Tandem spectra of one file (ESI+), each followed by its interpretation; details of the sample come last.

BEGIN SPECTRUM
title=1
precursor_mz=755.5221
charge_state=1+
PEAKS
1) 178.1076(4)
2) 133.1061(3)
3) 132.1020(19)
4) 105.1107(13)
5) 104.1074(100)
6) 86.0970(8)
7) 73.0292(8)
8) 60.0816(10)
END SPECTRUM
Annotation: Low-mass fragments fit 132.1020 C6H14NO2+, 104.1074 C5H14NO+, 86.0970 C5H12N+, 73.0292 C3H5O2+. Retention time: 1173 s.

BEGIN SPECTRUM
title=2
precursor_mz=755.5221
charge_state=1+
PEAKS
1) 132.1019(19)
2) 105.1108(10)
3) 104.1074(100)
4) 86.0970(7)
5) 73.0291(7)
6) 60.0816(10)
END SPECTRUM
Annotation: Low-mass fragments fit 104.1074 C5H14NO+, 86.0970 C5H12N+, 73.0291 C3H5O2+. Retention time: 1175 s.

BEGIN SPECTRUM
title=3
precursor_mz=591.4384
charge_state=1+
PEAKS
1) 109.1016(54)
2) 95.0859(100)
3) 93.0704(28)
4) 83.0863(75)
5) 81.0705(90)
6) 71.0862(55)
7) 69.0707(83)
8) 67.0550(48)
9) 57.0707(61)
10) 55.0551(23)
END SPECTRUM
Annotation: Low-mass fragments fit 109.1016 C8H13+, 95.0859 C7H11+, 83.0863 C6H11+, 81.0705 C6H9+, 71.0862 C5H11+. Retention time: 1176 s.

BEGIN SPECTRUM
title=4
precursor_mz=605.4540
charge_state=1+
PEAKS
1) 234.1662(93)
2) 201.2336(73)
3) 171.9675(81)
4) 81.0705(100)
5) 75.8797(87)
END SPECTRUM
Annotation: Ion formula probably C33H66O7P+. This scan alone may not settle the call. Much of the strong signal is not assigned to this ion. Retention time: 1178 s.

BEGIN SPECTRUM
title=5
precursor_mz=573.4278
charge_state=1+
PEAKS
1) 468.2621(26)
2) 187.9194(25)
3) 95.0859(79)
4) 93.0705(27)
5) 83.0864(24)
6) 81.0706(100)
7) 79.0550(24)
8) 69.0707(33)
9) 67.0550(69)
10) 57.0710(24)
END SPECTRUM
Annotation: Low-mass fragments fit 95.0859 C7H11+, 93.0705 C7H9+, 81.0706 C6H9+, 79.0550 C6H7+, 67.0550 C5H7+. Tentative formulas, best first: C32H62O6P+, score 0.44. Retention time: 1182 s.

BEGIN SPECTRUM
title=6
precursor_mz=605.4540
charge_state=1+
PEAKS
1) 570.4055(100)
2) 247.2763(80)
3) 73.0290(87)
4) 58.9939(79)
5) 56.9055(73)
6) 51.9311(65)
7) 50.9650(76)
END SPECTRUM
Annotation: Ion formula probably C33H66O7P+. This scan alone may not settle the call. Much of the strong signal is not assigned to this ion. Retention time: 1183 s.

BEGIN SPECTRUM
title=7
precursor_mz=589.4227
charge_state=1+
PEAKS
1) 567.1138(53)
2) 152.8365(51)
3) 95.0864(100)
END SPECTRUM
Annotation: Ion formula probably C32H62O7P+. This scan alone may not settle the call. Retention time: 1185 s.

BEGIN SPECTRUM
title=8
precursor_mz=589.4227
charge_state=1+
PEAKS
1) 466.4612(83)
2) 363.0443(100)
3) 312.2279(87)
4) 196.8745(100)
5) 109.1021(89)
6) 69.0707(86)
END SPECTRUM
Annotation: Assigned ions: 109.1021 C8H13+, 69.0707 C5H9+. Ion formula probably C32H62O7P+. Retention time: 1193 s.

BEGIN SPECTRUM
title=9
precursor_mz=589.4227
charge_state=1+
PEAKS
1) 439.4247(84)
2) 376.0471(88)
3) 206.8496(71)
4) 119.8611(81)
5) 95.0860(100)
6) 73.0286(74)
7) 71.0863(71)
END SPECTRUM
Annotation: Ion formula probably C32H62O7P+. This scan alone may not settle the call. Retention time: 1196 s.

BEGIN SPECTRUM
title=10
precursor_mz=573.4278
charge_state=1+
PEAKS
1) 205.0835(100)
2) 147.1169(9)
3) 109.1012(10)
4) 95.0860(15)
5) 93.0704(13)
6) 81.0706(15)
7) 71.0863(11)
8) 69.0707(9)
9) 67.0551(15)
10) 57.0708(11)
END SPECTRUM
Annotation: Main product ions: 205.0835 C10H14NaO3+, 95.0860 C7H11+, 81.0706 C6H9+, 67.0551 C5H7+. Ion formula probably C37H58NaO3+. Likely class: Steroids and steroid derivatives. Confidence 0.67. Retention time: 1201 s.

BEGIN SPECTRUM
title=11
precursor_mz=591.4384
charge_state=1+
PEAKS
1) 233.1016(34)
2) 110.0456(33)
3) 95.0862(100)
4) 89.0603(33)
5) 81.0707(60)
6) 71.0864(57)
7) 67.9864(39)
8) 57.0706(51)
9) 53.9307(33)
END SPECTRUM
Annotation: Ion formula probably C37H60NaO4+. This ion alone may not settle the call. Confidence 0.52. Retention time: 1204 s.

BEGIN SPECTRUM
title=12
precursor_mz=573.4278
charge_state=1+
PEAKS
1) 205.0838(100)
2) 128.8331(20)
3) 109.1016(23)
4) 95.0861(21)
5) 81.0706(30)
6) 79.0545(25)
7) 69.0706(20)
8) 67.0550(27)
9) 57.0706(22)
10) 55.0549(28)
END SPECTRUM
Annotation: Likely formula C37H58O3 ([M+Na]+, ion C37H58NaO3+). This scan alone may not settle the call. Confidence 0.80. Retention time: 1207 s.

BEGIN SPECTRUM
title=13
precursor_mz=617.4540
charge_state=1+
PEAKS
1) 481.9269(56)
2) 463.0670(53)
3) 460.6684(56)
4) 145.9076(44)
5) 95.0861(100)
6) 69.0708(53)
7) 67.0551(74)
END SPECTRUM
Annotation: A weak lead: PA 31:0, C34H67O8P, [M+H-H2O]+. This scan alone may not settle the call. Confidence 0.69. Retention time: 1207 s.

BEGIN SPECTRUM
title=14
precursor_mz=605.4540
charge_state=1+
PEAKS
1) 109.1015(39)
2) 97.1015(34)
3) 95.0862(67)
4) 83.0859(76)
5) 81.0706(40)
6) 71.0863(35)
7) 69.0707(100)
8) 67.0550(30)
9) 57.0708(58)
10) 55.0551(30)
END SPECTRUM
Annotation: Low-mass fragments fit 109.1015 C8H13+, 97.1015 C7H13+, 95.0862 C7H11+, 83.0859 C6H11+, 81.0706 C6H9+. Retention time: 1213 s.

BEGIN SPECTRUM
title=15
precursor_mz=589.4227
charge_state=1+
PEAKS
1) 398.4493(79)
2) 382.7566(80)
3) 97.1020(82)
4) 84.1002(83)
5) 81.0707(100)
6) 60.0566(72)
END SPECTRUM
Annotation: A weak lead: PA 29:0, C32H63O8P, [M+H-H2O]+. This scan alone may not settle the call. Confidence 0.66. Retention time: 1222 s.

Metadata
Species: Homo sapiens
Mass spectrometer: Q Exactive Plus
Study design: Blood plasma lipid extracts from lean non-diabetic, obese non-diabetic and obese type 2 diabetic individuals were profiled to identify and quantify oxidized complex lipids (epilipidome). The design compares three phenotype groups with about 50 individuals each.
Sample metadata: extract: MTBE/methanol; material: blood plasma
Project: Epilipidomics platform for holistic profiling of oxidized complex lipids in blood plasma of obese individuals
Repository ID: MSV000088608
